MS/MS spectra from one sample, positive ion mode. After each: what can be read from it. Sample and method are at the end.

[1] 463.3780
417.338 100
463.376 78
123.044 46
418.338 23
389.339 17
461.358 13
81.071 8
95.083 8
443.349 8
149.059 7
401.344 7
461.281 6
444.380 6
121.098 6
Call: Ion formula probably C29H51O4+. RT = 11.6 min

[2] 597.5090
299.258 100 C18H35O3+
253.216 20 C16H29O2+
300.260 19
235.205 17 C16H27O+
217.195 16 C16H25+
597.511 12 precursor
281.245 8
147.118 7
165.128 6 C11H17O+
133.098 6
97.101 5 C7H13+
236.213 5
121.099 5
125.132 4 C9H17+
Call: Ion formula probably C36H69O6+. RT = 11.6 min

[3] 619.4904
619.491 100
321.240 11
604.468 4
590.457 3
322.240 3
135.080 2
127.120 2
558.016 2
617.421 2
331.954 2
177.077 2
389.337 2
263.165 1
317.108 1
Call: Ion formula probably C36H68NaO6+. This scan alone may not settle the call. RT = 11.7 min

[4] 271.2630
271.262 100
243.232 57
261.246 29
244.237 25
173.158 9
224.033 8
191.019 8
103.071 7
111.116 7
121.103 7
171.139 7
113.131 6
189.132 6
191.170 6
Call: Ion formula probably C17H35O2+. This scan alone may not settle the call. RT = 11.7 min

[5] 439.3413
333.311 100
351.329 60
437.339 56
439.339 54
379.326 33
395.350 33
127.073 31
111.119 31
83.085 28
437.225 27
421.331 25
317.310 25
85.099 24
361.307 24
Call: Ion formula probably C26H47O5+. Much of the strong signal is not assigned to this ion. RT = 11.7 min

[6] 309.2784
245.226 100 C18H29+ (C2H8O2 lost)
263.236 94 C18H31O+ (C2H6O lost)
309.277 89 precursor
264.239 28
97.101 19 C7H13+
175.147 19
93.071 16
83.084 15
111.116 14 C8H15+
163.145 14
107.085 14 C8H11+
81.070 14 C6H9+
121.099 14
165.164 14 C12H21+
Call: The ion is C20H37O2+. This scan alone may not settle the call. RT = 11.7 min

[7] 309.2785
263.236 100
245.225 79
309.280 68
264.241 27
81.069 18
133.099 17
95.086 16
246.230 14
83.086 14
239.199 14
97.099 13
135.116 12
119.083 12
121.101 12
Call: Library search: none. Formula candidates: C20H37O2+ (score 0.76, explains 50%). Top candidate: [M+H]+ of C20H36O2. Assuming C20H37O2+: assigned ions: 263.236 C18H31O+, 245.225 C18H29+, 239.199 C15H27O2+, 135.116 C10H15+, 121.101 C9H13+, 95.086 C7H11+, 83.086 C6H11+, 81.069 C6H9+. Precursor loses C2H6O to 263.236. RT = 11.7 min

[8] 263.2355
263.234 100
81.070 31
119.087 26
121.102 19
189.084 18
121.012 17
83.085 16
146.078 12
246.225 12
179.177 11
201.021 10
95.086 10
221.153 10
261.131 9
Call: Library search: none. No formula scored well. By mass alone: 95.086 C7H11+, 83.085 C6H11+, 81.070 C6H9+. RT = 11.7 min

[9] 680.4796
663.454 100 C42H64O4P+ (NH3 lost)
607.392 48
495.266 42 C30H40O4P+
664.457 42
551.328 39 C34H48O4P+
439.205 34
608.394 17
496.271 17
383.138 16 C22H24O4P+
552.332 11
327.077 11 C18H16O4P+
440.207 11
665.462 7
384.141 5
Call: [M+NH4]+ of C42H63O4P; probably Tris(2,4-di-tert-butylphenyl)phosphate, CC(C)(C)c1ccc(OP(=O)(Oc2ccc(C(C)(C)C)cc2C(C)(C)C)Oc2ccc(C(C)(C)C)cc2C(C)(C)C)c(C(C)(C)C)c1 or a near isomer. Class: Organic phosphoric acids and derivatives. RT = 11.7 min.
Chance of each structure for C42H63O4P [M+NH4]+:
- Tris(2,4-di-tert-butylphenyl)phosphate, CC(C)(C)c1ccc(OP(=O)(Oc2ccc(C(C)(C)C)cc2C(C)(C)C)Oc2ccc(C(C)(C)C)cc2C(C)(C)C)c(C(C)(C)C)c1 (0.39)
- not listed (0.61)

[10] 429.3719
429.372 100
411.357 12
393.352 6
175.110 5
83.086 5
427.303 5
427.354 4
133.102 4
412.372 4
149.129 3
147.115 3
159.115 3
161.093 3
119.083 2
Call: Ion formula probably C29H49O2+. RT = 11.8 min

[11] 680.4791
663.454 100 C42H64O4P+ (NH3 lost)
607.392 53 C38H56O4P+ (C4H11N lost)
439.201 51 C26H32O4P+
495.264 51 C30H40O4P+
551.328 47 C34H48O4P+
664.456 39
383.138 20 C22H24O4P+
327.076 19 C18H16O4P+
608.396 18
496.268 17
440.206 12
552.333 11
665.459 7
554.419 7
Call: Tentatively Tris(2,4-di-tert-butylphenyl)phosphate, CC(C)(C)c1ccc(OP(=O)(Oc2ccc(C(C)(C)C)cc2C(C)(C)C)Oc2ccc(C(C)(C)C)cc2C(C)(C)C)c(C(C)(C)C)c1 (C42H63O4P, [M+NH4]+). RT = 11.8 min.
Chance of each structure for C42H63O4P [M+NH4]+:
- Tris(2,4-di-tert-butylphenyl)phosphate, CC(C)(C)c1ccc(OP(=O)(Oc2ccc(C(C)(C)C)cc2C(C)(C)C)Oc2ccc(C(C)(C)C)cc2C(C)(C)C)c(C(C)(C)C)c1 (0.65)
- not listed (0.35)

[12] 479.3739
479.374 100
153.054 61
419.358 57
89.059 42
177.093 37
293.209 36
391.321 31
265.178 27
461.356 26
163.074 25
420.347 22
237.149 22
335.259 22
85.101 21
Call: The ion is C29H51O5+. This scan alone may not settle the call. RT = 11.8 min

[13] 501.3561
501.355 100 precursor
148.012 22 C6H5NaO3+•
499.344 4
443.396 4
149.018 4
457.358 3
166.022 2
215.180 2
235.064 2
301.215 2 C20H29O2+
121.028 2 C7H5O2+
288.202 2
464.405 2
189.052 2 C9H10NaO3+
Call: Likely formula C29H50O5 ([M+Na]+, ion C29H50NaO5+). Another ion of the same compound would help confirm this. RT = 11.8 min

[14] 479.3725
479.373 100 precursor
153.054 47 C8H9O3+
419.350 45 C27H47O3+ (C2H4O2 lost)
461.361 37 C29H49O4+ (H2O lost)
89.059 27
391.322 19
307.227 17 C19H31O3+
85.100 17 C6H13+
165.092 14
125.059 14 C7H9O2+
321.242 13 C20H33O3+
279.196 13 C17H27O3+
293.212 12 C18H29O3+
335.258 12 C21H35O3+
Call: Likely formula C29H50O5 ([M+H]+, ion C29H51O5+). RT = 11.8 min

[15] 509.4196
491.410 100 C31H55O4+ (H2O lost)
139.074 40 C8H11O2+
492.414 14
445.369 13
347.329 11 C24H43O+
493.420 11
417.376 11
319.301 7
127.075 6 C7H11O2+
446.380 6
177.085 5
348.337 5
125.059 5 C7H9O2+
142.023 5
Call: Ion formula probably C31H57O5+. This scan alone may not settle the call. RT = 11.8 min

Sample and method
Organism or sample type: Mus musculus
Mass spectrometer: maXis
Health: autism spectrum disorder model
Project: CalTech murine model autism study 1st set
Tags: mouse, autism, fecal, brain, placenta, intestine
